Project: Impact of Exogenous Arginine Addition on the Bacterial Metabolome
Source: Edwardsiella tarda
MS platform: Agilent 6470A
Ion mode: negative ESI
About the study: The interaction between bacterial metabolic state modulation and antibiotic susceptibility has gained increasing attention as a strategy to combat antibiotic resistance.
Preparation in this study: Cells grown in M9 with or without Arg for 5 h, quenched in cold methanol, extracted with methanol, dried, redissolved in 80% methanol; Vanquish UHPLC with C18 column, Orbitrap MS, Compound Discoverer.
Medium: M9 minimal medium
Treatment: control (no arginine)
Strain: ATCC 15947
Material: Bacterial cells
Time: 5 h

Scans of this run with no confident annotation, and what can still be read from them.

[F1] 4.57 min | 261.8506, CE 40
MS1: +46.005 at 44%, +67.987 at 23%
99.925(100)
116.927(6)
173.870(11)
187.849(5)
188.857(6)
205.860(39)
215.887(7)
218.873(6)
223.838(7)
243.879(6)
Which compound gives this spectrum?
Likely inorganic or metal-containing ion. (p = 0.80)

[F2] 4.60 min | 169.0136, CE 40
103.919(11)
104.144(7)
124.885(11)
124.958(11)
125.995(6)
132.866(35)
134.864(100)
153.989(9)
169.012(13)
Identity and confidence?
Best ion formula, uncertain: C7H5O5-. Some main peaks are unassigned, so the spectrum may be mixed. The spectrum may be mixed.

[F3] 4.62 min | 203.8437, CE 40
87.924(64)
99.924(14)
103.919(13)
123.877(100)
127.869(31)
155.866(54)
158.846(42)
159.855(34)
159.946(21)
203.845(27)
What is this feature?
Likely inorganic or metal-containing ion. (p = 0.80) The spectrum may be mixed.

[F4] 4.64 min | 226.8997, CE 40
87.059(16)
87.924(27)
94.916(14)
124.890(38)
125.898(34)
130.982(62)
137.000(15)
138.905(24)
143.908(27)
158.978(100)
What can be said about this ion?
Likely inorganic or metal-containing ion. (p = 0.80) The spectrum may be mixed.

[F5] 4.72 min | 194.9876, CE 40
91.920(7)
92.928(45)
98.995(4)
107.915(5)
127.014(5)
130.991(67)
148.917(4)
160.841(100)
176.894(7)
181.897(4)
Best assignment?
Likely inorganic or metal-containing ion. (p = 0.65) The spectrum may be mixed.

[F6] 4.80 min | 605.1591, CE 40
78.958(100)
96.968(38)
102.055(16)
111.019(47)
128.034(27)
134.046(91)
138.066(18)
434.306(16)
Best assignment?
Candidate ion formulas, none certain: C19H35N4O14P2-, score 0.19. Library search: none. The spectrum may be mixed.

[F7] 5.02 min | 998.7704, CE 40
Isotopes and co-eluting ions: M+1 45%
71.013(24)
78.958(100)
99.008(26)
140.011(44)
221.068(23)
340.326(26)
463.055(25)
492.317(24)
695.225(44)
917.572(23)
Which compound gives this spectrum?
Formula: undetermined. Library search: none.

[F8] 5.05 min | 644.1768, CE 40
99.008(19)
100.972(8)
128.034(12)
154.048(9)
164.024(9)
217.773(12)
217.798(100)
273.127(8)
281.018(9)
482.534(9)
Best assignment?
Formula: undetermined. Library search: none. The spectrum may be mixed.

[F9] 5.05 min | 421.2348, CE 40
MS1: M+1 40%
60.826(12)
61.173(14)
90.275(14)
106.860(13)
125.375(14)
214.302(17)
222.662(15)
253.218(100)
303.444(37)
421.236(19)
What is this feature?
Ion formula C20H38O7P-; adduct and structure open. A better scan would help confirm this. Some main peaks are unassigned, so the spectrum may be mixed.

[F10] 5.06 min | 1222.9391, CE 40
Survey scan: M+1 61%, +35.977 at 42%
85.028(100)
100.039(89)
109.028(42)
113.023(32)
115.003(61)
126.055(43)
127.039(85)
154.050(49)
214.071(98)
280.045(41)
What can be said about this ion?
Formula: undetermined. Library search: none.

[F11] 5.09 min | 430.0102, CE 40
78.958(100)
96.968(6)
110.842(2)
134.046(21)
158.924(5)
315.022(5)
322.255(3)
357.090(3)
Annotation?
Likely multiply charged ion. Another ion of the same compound would help confirm this. (p = 0.90) The spectrum may be mixed.

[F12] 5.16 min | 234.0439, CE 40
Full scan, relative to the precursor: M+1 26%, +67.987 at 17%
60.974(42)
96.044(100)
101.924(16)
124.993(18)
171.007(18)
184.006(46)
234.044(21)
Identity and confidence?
Formula: undetermined. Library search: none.

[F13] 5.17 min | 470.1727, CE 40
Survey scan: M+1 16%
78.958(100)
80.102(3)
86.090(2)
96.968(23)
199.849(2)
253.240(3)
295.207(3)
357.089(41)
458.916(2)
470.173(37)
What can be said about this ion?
Candidate ion formulas, none certain: C25H29NO6P-, score 0.51. If right, neutral C25H30NO6P, [M-H]-. Assuming C25H29NO6P-: fragment formulas: 357.089 C19H18O5P-, 96.968 H2O4P-, 78.958 O3P-. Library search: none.

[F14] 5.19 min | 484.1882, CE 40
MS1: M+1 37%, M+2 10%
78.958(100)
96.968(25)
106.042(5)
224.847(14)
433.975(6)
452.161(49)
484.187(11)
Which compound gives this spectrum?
Neutral losses: CH4O to 452.161. Candidate ion formulas, none certain: C26H31NO6P-, score 0.49. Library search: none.

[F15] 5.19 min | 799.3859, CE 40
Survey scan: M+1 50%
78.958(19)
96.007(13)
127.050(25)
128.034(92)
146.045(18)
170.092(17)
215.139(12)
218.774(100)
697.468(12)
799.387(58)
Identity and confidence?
Formula: undetermined. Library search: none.

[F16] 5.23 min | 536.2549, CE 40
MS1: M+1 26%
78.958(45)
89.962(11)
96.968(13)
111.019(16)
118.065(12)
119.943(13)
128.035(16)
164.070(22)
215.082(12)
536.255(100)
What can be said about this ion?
Formula: undetermined. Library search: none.

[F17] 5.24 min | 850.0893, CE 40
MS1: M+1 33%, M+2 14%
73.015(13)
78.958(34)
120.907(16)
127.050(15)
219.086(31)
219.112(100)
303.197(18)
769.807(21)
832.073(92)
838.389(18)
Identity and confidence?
Neutral losses: H2O to 832.073. Formula: undetermined. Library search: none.

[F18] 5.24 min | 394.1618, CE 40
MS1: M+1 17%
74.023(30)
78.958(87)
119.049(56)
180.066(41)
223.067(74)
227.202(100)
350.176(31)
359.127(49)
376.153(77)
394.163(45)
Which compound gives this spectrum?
Likely formula C18H25N3O7 ([M-H]-, ion C18H24N3O7-).

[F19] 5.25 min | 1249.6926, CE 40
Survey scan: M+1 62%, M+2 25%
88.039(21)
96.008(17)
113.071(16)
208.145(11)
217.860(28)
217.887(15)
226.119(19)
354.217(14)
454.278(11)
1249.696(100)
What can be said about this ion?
Formula: undetermined. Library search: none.

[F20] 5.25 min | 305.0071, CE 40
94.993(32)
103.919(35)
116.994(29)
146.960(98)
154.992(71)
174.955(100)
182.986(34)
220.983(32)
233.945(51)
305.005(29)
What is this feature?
Likely inorganic or metal-containing ion. (p = 0.65) The spectrum may be mixed.

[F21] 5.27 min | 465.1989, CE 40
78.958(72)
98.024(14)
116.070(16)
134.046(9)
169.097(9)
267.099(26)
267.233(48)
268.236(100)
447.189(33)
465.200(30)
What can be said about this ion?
Neutral losses: H2O to 447.189. Formula: undetermined. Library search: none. The spectrum may be mixed.

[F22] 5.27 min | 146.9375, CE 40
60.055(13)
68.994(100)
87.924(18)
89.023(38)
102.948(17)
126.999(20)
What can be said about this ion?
Formula: undetermined. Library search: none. The spectrum may be mixed.

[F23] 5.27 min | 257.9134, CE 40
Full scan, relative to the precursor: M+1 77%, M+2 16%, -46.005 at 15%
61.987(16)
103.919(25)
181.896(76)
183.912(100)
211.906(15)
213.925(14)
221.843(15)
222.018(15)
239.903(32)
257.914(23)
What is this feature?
Likely inorganic or metal-containing ion. (p = 0.80)

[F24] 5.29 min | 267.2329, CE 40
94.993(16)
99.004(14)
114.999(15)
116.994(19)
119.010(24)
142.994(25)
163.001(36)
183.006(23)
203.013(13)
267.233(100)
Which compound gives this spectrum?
Ion formula C17H31O2-; adduct and structure open. May be an in-source fragment. Some main peaks are unassigned, so the spectrum may be mixed. The spectrum may be mixed.

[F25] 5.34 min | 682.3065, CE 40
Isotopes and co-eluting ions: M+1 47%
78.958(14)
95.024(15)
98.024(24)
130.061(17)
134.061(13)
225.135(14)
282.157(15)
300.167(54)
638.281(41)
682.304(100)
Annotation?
Formula: undetermined. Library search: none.

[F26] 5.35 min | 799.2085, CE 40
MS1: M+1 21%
78.958(100) "O3P-"
96.968(24) "H2O4P-"
127.050(3)
157.142(2)
292.796(3)
357.089(20)
399.099(78)
Identity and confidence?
Best ion formula, uncertain: C26H49N4O16P2S2-. Another ion of the same compound would help confirm this. (p = 0.56)

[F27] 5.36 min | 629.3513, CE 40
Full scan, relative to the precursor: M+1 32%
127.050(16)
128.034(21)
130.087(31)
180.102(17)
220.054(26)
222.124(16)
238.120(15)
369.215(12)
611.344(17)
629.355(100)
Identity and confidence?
Formula: undetermined. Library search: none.

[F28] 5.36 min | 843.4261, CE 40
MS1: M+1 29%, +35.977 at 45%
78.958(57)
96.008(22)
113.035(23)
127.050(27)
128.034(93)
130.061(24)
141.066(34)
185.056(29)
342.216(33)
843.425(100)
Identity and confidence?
Formula: undetermined. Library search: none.

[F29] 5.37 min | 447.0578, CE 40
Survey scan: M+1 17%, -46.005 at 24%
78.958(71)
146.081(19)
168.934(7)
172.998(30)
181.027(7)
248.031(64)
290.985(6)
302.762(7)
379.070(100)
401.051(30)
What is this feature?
Neutral losses: CH2O2 to 401.051. Formula: undetermined. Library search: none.

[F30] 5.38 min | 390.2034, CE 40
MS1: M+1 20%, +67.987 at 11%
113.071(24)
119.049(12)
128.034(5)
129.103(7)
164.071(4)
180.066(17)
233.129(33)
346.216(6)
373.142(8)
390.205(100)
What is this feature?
Candidate ion formulas, none certain: C20H28N3O5-, score 0.67. If right, neutral C20H29N3O5, [M-H]-. Assuming C20H28N3O5-: fragment formulas: 233.129 C13H17N2O2-, 180.066 C9H10NO3-, 164.071 C9H10NO2-, 129.103 C6H13N2O-, 128.034 C5H6NO3-, 119.049 C8H7O-, 113.071 C5H9N2O-. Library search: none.

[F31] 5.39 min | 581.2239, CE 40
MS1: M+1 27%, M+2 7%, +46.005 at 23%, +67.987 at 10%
59.013(33) "C2H3O2-"
71.013(17) "C3H3O2-"
89.023(10) "C3H5O3-"
101.023(10) "C4H5O3-"
138.031(13) "C7H6O3-•"
153.055(11) "C8H9O3-"
373.129(17) "C20H21O7-"
404.147(10) "C21H24O8-•"
419.170(27) "C22H27O8-"
581.223(100) "C28H37O13- precursor"
What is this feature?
Likely formula C28H38O13 ([M-H]-, ion C28H37O13-). (p = 0.99).
Possible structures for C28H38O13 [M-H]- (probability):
- Lyoniresinol 9-glucoside, COc1cc(C2c3c(cc(OC)c(O)c3OC)CC(COC3OC(CO)C(O)C(O)C3O)C2CO)cc(OC)c1O: 10%
- Lyoniresinol 9'-glucoside, COc1cc(C2c3c(cc(OC)c(O)c3OC)CC(CO)C2COC2OC(CO)C(O)C(O)C2O)cc(OC)c1O: 8%
- something else: 82%

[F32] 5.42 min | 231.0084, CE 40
99.925(35)
116.995(62) "C5F3-"
126.999(22)
147.006(40)
182.987(55) "C6F5O-"
184.950(36)
190.995(25)
210.982(50)
211.002(31) "C7H3F4O3-"
231.009(100) "C7H4F5O3- precursor"
What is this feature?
Best ion formula, uncertain: C7H4F5O3-. Another ion of the same compound would help confirm this. (p = 0.80) The spectrum may be mixed.

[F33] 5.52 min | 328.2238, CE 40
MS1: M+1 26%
116.071(58) "C5H10NO2-"
149.033(7)
160.105(7)
171.149(8) "C9H19N2O-"
185.165(11) "C10H21N2O-"
211.145(10) "C11H19N2O2-"
284.235(13) "C15H30N3O2-"
285.146(44)
298.138(7)
328.224(100) "C16H30N3O4- precursor"
What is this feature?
Best ion formula, uncertain: C16H30N3O4-. This spectrum alone may not be enough to confirm it. (p = 0.83)

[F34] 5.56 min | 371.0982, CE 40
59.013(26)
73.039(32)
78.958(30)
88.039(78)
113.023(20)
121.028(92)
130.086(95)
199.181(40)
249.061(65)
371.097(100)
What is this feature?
Ion formula C16H19O10-; adduct and structure open. The spectrum may be mixed.
